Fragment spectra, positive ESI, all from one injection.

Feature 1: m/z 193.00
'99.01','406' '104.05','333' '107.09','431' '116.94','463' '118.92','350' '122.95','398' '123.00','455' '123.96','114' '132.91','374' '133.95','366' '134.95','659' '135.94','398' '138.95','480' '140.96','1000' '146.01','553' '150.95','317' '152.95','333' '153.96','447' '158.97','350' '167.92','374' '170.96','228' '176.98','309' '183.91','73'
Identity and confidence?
Likely inorganic or metal-containing ion. (p = 0.65). RT = 119 s

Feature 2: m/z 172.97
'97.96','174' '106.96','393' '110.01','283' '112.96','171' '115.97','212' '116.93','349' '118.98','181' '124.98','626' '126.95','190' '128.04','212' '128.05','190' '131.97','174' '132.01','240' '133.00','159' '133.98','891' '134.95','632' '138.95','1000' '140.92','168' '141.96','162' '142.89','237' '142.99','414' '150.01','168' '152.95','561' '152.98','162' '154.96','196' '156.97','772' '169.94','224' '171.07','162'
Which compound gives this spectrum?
Likely inorganic or metal-containing ion. (p = 0.65). RT = 122 s

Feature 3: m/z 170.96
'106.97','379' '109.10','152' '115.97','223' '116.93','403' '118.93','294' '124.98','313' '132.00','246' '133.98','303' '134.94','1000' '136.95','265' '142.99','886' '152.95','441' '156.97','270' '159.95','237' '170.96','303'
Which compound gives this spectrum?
Likely inorganic or metal-containing ion. (p = 0.80). RT = 124 s

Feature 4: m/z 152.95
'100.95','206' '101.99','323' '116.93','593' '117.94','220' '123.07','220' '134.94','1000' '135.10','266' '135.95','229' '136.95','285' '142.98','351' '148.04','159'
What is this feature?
Likely inorganic or metal-containing ion. (p = 0.65). RT = 123 s

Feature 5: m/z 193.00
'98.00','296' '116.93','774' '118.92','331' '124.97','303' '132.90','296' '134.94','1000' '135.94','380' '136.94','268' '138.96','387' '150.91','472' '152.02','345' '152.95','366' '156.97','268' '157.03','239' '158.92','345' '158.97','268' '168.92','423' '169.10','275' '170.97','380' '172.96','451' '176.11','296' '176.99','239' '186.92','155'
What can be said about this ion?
Likely inorganic or metal-containing ion. (p = 0.65). RT = 126 s

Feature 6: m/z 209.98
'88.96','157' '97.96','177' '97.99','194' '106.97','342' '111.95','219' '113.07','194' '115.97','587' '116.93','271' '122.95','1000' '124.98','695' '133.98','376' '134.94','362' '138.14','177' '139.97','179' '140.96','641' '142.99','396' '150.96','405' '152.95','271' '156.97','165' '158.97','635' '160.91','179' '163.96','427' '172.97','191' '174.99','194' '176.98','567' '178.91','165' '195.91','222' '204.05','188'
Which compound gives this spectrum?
Likely inorganic or metal-containing ion. (p = 0.65). RT = 110 s

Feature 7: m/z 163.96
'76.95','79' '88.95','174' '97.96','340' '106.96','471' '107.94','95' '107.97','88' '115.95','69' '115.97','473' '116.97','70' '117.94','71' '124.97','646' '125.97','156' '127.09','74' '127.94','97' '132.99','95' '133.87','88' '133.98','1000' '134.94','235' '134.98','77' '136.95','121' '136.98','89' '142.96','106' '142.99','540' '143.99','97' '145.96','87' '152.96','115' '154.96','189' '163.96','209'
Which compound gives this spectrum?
Likely inorganic or metal-containing ion. (p = 0.80). RT = 114 s

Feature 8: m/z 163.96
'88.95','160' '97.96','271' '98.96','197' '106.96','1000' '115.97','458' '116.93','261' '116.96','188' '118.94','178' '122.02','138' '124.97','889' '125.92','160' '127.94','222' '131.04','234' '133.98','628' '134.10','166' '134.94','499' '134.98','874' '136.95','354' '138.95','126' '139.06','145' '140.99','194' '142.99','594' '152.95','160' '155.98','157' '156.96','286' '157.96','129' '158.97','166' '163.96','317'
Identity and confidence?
Likely inorganic or metal-containing ion. (p = 0.65). RT = 121 s

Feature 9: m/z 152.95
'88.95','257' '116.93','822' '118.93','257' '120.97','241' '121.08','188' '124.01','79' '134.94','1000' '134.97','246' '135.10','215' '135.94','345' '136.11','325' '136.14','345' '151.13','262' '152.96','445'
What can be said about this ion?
Ion formula probably C3H6BrO2+. RT = 120 s

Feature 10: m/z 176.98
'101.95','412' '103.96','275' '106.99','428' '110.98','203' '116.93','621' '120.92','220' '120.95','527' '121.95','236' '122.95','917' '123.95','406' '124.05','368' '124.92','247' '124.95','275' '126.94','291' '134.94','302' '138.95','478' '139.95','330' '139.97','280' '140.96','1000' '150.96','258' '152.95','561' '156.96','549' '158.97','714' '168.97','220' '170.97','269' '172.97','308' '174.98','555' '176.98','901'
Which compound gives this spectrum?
Likely inorganic or metal-containing ion. (p = 0.80). RT = 120 s

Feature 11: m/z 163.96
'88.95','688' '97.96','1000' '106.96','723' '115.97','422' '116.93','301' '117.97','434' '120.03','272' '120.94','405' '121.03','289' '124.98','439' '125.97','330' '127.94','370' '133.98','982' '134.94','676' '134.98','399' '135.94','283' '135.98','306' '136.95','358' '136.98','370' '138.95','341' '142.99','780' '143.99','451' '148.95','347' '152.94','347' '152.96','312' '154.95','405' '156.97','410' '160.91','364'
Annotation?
Likely inorganic or metal-containing ion. (p = 0.65). RT = 110 s

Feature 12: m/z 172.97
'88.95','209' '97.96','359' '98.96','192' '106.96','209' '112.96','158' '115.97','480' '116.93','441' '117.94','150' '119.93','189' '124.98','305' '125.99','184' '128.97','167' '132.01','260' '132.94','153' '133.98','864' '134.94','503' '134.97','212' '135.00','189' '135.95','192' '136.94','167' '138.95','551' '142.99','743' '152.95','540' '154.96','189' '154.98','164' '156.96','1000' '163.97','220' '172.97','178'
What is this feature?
Likely inorganic or metal-containing ion. (p = 0.65). RT = 110 s

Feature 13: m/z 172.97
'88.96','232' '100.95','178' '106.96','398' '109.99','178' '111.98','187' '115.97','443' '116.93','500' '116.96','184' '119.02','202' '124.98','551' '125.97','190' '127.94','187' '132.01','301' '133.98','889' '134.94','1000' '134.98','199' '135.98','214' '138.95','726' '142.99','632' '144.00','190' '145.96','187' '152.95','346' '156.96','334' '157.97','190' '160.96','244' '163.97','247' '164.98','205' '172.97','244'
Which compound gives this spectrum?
Likely inorganic or metal-containing ion. (p = 0.65). RT = 117 s

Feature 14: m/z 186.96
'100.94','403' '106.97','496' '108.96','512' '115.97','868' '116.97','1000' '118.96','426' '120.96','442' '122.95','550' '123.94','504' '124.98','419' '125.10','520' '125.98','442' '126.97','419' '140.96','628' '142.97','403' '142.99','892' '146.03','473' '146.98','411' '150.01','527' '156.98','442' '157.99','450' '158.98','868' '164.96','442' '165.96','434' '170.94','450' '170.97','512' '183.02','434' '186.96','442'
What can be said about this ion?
Likely inorganic or metal-containing ion. (p = 0.65). RT = 114 s

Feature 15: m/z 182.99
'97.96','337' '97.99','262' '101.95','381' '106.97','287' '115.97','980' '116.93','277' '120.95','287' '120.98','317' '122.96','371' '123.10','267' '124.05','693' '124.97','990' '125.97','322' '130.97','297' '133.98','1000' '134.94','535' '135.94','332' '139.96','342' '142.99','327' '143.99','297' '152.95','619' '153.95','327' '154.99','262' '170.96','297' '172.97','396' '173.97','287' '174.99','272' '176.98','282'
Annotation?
Ion formula probably C9H4NaOS+. RT = 116 s

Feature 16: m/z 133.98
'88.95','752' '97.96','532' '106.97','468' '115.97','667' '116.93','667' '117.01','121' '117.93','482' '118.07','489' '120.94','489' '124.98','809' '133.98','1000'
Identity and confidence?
Likely inorganic or metal-containing ion. (p = 0.80). RT = 127 s

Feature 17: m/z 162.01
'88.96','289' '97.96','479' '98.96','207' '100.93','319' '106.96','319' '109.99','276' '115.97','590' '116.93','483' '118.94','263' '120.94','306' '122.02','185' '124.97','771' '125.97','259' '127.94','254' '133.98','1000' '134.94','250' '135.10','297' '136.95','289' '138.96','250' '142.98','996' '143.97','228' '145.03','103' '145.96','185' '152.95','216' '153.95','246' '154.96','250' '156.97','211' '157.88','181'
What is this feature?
Likely inorganic or metal-containing ion. (p = 0.65). RT = 117 s

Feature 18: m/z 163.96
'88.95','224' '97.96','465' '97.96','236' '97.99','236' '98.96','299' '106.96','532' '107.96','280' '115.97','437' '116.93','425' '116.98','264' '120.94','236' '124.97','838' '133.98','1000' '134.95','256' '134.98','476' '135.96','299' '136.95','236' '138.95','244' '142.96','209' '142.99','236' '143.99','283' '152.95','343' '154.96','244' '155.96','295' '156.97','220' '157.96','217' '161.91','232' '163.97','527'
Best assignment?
Likely inorganic or metal-containing ion. (p = 0.65). RT = 124 s

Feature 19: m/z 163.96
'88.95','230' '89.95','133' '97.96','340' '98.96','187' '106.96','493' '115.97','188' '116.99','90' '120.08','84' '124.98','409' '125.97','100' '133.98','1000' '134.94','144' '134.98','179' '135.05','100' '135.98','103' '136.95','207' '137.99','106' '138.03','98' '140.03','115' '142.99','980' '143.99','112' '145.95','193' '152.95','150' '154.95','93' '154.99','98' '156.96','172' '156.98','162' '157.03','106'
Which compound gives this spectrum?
Likely inorganic or metal-containing ion. (p = 0.80). RT = 112 s

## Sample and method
Organism: Homo sapiens
Acquired on: maXis
Preparation in this study: Sputum extracted sequentially with ethyl acetate then methanol, dried and redissolved in methanol. Bruker maXis qTOF, water/acetonitrile gradient with 0.1% formic acid, 840 s run, positive ion data-dependent MS/MS.
This injection: clinical group: cystic fibrosis; material: sputum; extract: ethyl acetate then methanol; method: Bruker maXis qTOF, positive mode, LC-MS/MS
Study: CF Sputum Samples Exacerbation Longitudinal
Keywords: cystic fibrosis, sputum
